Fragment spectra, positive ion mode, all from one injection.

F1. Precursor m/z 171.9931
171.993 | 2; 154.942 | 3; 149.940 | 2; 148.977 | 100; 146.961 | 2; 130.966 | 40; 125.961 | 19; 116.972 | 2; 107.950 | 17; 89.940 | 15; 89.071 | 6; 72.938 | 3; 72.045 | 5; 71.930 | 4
Reads as inorganic or metal-containing ion. Observed at 0.6 min.

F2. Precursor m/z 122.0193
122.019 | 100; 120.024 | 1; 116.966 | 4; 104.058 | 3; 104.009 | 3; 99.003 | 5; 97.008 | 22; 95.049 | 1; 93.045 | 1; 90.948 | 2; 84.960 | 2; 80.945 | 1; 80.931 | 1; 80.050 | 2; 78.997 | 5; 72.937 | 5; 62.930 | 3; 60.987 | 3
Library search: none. Formula: undetermined. Neutral losses: H2O to 104.009. Observed at 0.6 min.

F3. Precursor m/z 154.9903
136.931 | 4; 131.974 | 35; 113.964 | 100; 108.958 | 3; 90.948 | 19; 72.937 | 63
Reads as inorganic or metal-containing ion. Observed at 0.6 min.

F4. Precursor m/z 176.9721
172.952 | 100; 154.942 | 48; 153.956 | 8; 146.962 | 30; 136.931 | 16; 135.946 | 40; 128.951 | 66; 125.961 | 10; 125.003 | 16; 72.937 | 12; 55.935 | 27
Reads as inorganic or metal-containing ion. Observed at 0.6 min.

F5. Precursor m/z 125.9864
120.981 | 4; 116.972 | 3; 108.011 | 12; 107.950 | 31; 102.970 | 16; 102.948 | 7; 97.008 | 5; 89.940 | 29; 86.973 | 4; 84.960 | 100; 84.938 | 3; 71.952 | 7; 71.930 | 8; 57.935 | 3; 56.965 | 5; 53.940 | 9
Reads as inorganic or metal-containing ion. Observed at 0.6 min.

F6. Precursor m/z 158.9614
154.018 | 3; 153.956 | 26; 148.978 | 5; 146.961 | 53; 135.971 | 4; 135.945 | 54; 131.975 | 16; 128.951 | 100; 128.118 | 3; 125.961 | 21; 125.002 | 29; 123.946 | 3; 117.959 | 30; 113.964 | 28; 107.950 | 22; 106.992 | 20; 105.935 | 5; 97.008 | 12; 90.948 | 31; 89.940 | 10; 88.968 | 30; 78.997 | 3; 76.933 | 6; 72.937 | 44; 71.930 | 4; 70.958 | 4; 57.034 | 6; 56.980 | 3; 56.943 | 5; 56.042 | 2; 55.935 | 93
Reads as inorganic or metal-containing ion. Observed at 0.7 min.

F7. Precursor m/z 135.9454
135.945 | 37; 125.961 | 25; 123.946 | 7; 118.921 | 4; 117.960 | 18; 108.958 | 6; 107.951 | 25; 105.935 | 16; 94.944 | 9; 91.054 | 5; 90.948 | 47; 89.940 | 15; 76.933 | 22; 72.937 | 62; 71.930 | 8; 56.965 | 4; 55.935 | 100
Reads as inorganic or metal-containing ion. Observed at 0.8 min.

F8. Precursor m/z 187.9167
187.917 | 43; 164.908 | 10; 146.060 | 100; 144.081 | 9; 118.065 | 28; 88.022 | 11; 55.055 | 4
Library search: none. Formula: undetermined. Observed at 0.8 min.

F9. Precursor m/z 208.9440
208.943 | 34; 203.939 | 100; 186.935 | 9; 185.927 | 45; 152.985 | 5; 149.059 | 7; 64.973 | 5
Reads as inorganic or metal-containing ion. Observed at 0.9 min.

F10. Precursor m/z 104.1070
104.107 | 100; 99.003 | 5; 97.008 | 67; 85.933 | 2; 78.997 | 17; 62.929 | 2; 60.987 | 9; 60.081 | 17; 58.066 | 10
Ion formula C5H14NO+; adduct and structure open. Observed at 0.9 min.

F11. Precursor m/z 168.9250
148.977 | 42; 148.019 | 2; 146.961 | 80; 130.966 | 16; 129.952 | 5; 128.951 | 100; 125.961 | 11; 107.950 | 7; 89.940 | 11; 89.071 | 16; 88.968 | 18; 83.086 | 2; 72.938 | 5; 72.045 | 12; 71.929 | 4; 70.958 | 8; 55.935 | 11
Reads as inorganic or metal-containing ion. Observed at 0.9 min.

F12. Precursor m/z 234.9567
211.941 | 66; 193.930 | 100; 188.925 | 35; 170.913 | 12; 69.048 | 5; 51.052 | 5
Reads as inorganic or metal-containing ion. Observed at 1.0 min.

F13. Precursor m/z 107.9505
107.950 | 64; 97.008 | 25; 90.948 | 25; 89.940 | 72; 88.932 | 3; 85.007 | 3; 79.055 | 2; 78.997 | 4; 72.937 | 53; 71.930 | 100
Reads as inorganic or metal-containing ion. Observed at 1.1 min.

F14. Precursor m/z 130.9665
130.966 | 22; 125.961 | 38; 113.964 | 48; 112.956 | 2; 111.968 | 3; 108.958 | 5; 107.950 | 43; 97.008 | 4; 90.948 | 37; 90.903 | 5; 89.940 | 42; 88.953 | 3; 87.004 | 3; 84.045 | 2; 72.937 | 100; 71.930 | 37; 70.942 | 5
Reads as inorganic or metal-containing ion. Observed at 1.1 min.

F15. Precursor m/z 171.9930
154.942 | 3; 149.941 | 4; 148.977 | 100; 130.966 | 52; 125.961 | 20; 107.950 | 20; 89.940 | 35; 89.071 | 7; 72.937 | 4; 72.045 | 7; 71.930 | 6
Reads as inorganic or metal-containing ion. Observed at 1.1 min.

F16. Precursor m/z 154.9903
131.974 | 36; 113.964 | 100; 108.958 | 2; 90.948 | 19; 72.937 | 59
Reads as inorganic or metal-containing ion. Observed at 1.1 min.

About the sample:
Species: Mus musculus
Acquired on: Q Exactive
Preparation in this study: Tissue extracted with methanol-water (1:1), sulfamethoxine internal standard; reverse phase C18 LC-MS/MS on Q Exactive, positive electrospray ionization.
Sample: method: C18 reverse phase, positive ESI, Q Exactive; sex: female; extract: methanol-water (1:1); material: bladder
Data set: ABX 3D Mouse Plates 17-21
Tags: Antibiotics, mouse models
